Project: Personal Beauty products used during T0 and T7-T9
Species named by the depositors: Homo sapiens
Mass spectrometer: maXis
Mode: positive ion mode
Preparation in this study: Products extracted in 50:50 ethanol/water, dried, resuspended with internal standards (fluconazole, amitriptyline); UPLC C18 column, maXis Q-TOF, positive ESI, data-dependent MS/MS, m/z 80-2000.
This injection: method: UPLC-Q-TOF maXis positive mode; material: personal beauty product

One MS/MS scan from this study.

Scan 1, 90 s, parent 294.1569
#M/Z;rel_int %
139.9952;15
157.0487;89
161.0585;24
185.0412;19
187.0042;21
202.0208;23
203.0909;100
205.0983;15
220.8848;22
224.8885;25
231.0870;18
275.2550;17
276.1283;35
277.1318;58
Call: Ion formula probably C12H24NO7+. A better scan would help confirm this.
